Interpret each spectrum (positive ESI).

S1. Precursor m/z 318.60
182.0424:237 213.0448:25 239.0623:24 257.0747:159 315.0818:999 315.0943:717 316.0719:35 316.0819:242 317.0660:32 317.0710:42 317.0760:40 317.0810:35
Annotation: Likely inorganic or metal-containing ion. A better scan would help confirm this. RT 1.7 min.

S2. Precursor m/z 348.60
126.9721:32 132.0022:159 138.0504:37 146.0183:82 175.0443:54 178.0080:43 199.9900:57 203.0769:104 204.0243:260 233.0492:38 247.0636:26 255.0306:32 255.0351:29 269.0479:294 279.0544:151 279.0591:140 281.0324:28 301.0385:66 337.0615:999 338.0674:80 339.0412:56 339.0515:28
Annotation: Likely inorganic or metal-containing ion. A better scan would help confirm this. RT 1.7 min.

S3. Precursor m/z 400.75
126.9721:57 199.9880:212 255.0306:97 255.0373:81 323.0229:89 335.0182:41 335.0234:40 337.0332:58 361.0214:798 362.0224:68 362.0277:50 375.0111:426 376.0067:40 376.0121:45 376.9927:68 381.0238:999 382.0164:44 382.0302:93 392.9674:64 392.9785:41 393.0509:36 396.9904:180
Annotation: Likely inorganic or metal-containing ion. A better scan would help confirm this. RT 1.7 min.

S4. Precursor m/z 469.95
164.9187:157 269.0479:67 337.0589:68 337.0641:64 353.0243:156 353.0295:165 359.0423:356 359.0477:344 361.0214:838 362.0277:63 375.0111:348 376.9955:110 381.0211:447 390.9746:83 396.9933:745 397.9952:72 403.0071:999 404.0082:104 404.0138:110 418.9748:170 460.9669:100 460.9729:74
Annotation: Likely inorganic or metal-containing ion. A better scan would help confirm this. RT 1.7 min.

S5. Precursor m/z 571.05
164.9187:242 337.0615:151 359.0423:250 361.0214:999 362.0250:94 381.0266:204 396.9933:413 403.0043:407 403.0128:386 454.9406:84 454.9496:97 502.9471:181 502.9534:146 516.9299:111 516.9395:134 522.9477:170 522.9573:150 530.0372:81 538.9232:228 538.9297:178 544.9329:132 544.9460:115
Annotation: Likely inorganic or metal-containing ion. A better scan would help confirm this. RT 1.7 min.

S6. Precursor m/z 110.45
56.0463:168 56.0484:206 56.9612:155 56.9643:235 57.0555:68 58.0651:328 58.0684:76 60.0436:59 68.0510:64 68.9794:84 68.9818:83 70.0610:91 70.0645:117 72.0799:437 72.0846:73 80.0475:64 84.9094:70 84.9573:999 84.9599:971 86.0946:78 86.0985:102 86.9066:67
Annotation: Likely inorganic or metal-containing ion. A better scan would help confirm this. RT 1.7 min.

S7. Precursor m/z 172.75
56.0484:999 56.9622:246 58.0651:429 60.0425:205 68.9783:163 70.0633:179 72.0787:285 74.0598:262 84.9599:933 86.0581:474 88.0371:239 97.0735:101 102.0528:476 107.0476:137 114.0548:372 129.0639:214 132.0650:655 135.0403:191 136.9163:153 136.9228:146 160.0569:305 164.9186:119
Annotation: Likely inorganic or metal-containing ion. A better scan would help confirm this. RT 1.7 min.

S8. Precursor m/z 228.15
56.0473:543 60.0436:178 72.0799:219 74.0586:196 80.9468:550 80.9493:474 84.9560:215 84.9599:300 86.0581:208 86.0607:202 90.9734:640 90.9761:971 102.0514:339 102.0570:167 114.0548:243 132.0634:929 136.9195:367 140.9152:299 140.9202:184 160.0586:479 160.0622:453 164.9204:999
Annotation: Likely inorganic or metal-containing ion. A better scan would help confirm this. RT 1.7 min.

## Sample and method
Organism listed for the study: Water
Method: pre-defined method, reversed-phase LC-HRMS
Material: drinking water passive sampler extract
MassIVE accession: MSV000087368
